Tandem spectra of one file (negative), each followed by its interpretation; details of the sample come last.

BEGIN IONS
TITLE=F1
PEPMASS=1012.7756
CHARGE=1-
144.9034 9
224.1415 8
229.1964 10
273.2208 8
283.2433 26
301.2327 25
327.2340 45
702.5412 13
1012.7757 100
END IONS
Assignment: Composition C61H107NO8P-; not identified further. Elutes at 14.1 min. Collision energy 25.

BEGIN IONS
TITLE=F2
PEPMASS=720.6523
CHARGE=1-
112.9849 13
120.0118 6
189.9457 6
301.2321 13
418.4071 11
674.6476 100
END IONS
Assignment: Composition C45H86NO5-; not identified further. A better scan would help confirm this. Elutes at 14.2 min. Collision energy 25.

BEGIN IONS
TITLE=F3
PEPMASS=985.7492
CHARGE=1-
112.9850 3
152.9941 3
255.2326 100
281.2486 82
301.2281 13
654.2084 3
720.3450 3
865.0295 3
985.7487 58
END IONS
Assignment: Likely formula C56H107O11P ([M-H]-, ion C56H106O11P-). Likely class: Glycerophospholipids. Elutes at 14.3 min. Collision energy 25.
Assigned peaks: 985.7487: precursor; 281.2486: C18H33O2-; 255.2326: C16H31O2-

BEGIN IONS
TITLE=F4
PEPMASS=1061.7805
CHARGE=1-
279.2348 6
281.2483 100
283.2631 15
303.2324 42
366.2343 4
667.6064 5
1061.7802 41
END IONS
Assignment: Tentative composition C62H110O11P-. Elutes at 14.3 min. Collision energy 25.
Structure candidates for C62H111O11P [M-H]-, most likely first: CCC=CCC=CCC=CCC=CCCCCCCC(=O)OC(COC(=O)CCCCCCCC=CCCCCCCCC)COP(=O)(O)OCC(CO)OC(=O)CCCCCCCCCCCCCCCCC, p=0.22; CCC=CCC=CCC=CCC=CCCCCCCC(=O)OC(COC(=O)CCCCCCCCCCCCCCCCC)COP(=O)(O)OCC(CO)OC(=O)CCCCCCCC=CCCCCCCCC, p=0.10; CCC=CCC=CCC=CCC=CCCCCCCC(=O)OCC(COP(=O)(O)OCC(CO)OC(=O)CCCCCCCCCCCCCCCCC)OC(=O)CCCCCCCC=CCCCCCCCC, p=0.09; CCC=CCC=CCC=CCC=CCCC(=O)OC(CO)COP(=O)(O)OCC(COC(=O)CCCCCCCC=CCCCCCCCC)OC(=O)CCCCCCCCCCCCCCCCCCCCC, p=0.08; not listed, p=0.51
Assigned peaks: 1061.7802: precursor; 303.2324: C20H31O2-; 283.2631: C18H35O2-; 281.2483: C18H33O2-

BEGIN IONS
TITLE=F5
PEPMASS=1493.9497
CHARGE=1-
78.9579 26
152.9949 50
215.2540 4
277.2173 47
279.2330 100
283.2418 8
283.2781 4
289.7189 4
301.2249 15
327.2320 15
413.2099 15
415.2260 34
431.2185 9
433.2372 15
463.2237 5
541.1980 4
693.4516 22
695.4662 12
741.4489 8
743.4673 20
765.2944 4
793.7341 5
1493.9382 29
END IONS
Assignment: Likely formula C85H140O17P2 ([M-H]-, ion C85H139O17P2-). Likely class: Glycerophospholipids. Elutes at 14.3 min. Collision energy 25.
Assigned peaks: 1493.9382: precursor; 433.2372: C28H33O4-; 415.2260: C21H36O6P-; 413.2099: C21H34O6P-; 327.2320: C22H31O2-; 279.2330: C18H31O2-; 277.2173: C18H29O2-; 152.9949: C3H6O5P-

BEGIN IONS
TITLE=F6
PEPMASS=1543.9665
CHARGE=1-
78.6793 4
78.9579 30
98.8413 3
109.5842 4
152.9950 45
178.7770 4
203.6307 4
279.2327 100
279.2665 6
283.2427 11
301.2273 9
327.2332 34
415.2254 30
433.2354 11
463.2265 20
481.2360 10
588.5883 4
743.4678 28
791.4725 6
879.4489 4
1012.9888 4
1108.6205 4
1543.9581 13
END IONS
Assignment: Likely formula C89H142O17P2 ([M-H]-, ion C89H141O17P2-). Likely class: Glycerophospholipids. Elutes at 14.3 min. Collision energy 25.
Assigned peaks: 1543.9581: precursor; 481.2360: C25H38O7P-; 463.2265: C32H31O3-; 433.2354: C21H38O7P-; 415.2254: C21H36O6P-; 327.2332: C22H31O2-; 283.2427: C21H31-; 279.2327: C18H31O2-; 152.9950: C3H6O5P-

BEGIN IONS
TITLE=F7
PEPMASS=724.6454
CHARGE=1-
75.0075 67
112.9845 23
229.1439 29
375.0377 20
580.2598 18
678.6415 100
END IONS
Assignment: Tentative composition C44H86NO6-. Elutes at 14.4 min. Collision energy 25.
Assigned peaks: 678.6415: C43H84NO4-; 229.1439: C12H21O4-

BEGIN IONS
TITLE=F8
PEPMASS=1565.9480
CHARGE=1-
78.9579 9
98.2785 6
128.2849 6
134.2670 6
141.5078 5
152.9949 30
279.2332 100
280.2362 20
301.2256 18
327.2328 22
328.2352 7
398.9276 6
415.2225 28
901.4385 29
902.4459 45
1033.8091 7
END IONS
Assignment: Tentative composition C89H140NaO17P2-. Likely class: Glycerophospholipids. Another ion of the same compound would help confirm this. Elutes at 14.4 min. Collision energy 25.
Assigned peaks: 415.2225: C19H37NaO6P-; 398.9276: C11H6NaO11P2-; 327.2328: C22H31O2-; 279.2332: C18H31O2-

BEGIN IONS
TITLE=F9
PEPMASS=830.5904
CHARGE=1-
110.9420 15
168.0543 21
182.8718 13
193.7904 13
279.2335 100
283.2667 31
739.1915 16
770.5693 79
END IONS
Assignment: Probably PC 36:2, C44H84NO8P, as [M+HCOO]-. A better scan would help confirm this. Elutes at 14.5 min. Collision energy 25.
Assigned peaks: 770.5693: C43H81NO8P-; 279.2335: C18H31O2-

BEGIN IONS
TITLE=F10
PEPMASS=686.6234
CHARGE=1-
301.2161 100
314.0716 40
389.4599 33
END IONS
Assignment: Tentative composition C42H85ClNO3-. Another ion of the same compound would help confirm this. Elutes at 14.7 min. Collision energy 25.

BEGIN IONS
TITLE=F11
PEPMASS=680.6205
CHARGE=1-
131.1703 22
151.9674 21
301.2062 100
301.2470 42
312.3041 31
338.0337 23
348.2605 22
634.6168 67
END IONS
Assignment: Tentative composition C42H82NO5-. Elutes at 14.7 min. Collision energy 25.

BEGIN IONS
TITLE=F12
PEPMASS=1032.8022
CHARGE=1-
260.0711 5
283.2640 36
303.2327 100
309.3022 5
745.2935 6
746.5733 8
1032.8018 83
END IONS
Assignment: Likely formula C61H112NO9P ([M-H]-, ion C61H111NO9P-). Elutes at 14.8 min. Collision energy 25.
Structure candidates for C61H112NO9P [M-H]-, most likely first: CCC=CCC=CCC=CCC=CCCCCCCC(=O)OC(COC(=O)CCCCCCCCCCCCCCCCC)COP(=O)(O)OCCNC(=O)CCCCCCCCCCCCCCCCC, p=0.30; CCC=CCC=CCC=CCC=CCCCCCCC(=O)OC(COC(=O)CCCCCCCCCCCCCCCCCCC)COP(=O)(O)OCCNC(=O)CCCCCCCCCCCCCCC, p=0.05; not listed, p=0.65
Assigned peaks: 1032.8018: precursor; 303.2327: C20H31O2-; 283.2640: C18H35O2-; 260.0711: C17H10NO2-

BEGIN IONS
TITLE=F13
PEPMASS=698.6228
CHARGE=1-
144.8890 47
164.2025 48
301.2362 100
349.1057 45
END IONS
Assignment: Tentative composition C43H85ClNO3-. Another ion of the same compound would help confirm this. Much of the strong signal is not assigned to this ion. Elutes at 14.8 min. Collision energy 25.

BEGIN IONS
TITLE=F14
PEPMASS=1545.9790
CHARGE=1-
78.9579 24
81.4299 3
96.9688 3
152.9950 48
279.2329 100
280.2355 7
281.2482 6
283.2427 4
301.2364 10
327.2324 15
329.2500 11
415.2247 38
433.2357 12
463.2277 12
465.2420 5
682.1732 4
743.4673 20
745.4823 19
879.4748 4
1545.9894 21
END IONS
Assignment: Tentative composition C89H143O17P2-. Elutes at 14.8 min. Collision energy 25.
Assigned peaks: 1545.9894: precursor; 463.2277: C32H31O3-; 433.2357: C21H38O7P-; 415.2247: C21H36O6P-; 327.2324: C22H31O2-; 283.2427: C21H31-; 281.2482: C18H33O2-; 279.2329: C18H31O2-; 152.9950: C3H6O5P-

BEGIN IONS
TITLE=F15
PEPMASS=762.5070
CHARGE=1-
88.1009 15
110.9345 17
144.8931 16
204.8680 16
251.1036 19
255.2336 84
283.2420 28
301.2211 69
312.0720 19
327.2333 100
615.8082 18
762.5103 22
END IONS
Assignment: Probably PE 38:6, C43H74NO8P, as [M-H]-. Elutes at 14.8 min. Collision energy 25.
Assigned peaks: 762.5103: precursor; 327.2333: C22H31O2-; 283.2420: C21H31-; 255.2336: C16H31O2-

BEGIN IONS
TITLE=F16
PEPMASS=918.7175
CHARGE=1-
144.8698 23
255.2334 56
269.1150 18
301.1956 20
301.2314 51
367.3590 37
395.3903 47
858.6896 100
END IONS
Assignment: Composition C51H101NO10P-; not identified further. Elutes at 14.9 min. Collision energy 25.

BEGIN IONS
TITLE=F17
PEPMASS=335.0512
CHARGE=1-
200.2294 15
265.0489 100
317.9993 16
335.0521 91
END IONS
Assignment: Tentatively Bisphenol AF, Oc1ccc(C(c2ccc(O)cc2)(C(F)(F)F)C(F)(F)F)cc1 (C15H10F6O2, [M-H]-). Elutes at 14.9 min. Collision energy 25.
Structure candidates for C15H10F6O2 [M-H]-, most likely first: Bisphenol AF, Oc1ccc(C(c2ccc(O)cc2)(C(F)(F)F)C(F)(F)F)cc1, p=0.58; Oc1ccccc1C(c1ccccc1O)(C(F)(F)F)C(F)(F)F, p=0.04; not listed, p=0.38
Assigned peaks: 335.0521: precursor; 265.0489: C14H8F3O2-

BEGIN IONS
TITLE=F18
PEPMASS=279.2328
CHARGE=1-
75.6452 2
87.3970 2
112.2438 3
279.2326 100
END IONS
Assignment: Tentative composition C18H31O2-. Possibly formed in the source. Elutes at 14.9 min. Collision energy 25.

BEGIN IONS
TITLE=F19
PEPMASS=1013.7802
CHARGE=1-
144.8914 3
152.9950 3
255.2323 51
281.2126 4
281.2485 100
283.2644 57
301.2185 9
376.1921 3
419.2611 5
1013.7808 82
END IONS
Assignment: Likely formula C58H111O11P ([M-H]-, ion C58H110O11P-). Likely class: Glycerophospholipids. Elutes at 15.0 min. Collision energy 25.
Structure candidates for C58H111O11P [M-H]-, most likely first: CCCCCCCCC=CCCCCCCCC(=O)OC(COC(=O)CCCCCCCCCCCCCCC)COP(=O)(O)OCC(CO)OC(=O)CCCCCCCCCCCCCCCCC, p=0.18; CCCCCCCCC=CCCCCCCCC(=O)OC(COC(=O)CCCCCCCCCCCCCCCCC)COP(=O)(O)OCC(CO)OC(=O)CCCCCCCCCCCCCCC, p=0.17; not listed, p=0.65
Assigned peaks: 1013.7808: precursor; 283.2644: C18H35O2-; 281.2485: C18H33O2-; 281.2126: C17H29O3-; 255.2323: C16H31O2-

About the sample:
Sample origin: Mus musculus
Acquired on: Thermo Q Exactive Plus Orbitrap
Genotype: wild type
Material: liver
Treatment: 24 h fasting then N-acetylcysteine
Time: 3 h NAC
Method: negative mode, reversed phase C18
Sample: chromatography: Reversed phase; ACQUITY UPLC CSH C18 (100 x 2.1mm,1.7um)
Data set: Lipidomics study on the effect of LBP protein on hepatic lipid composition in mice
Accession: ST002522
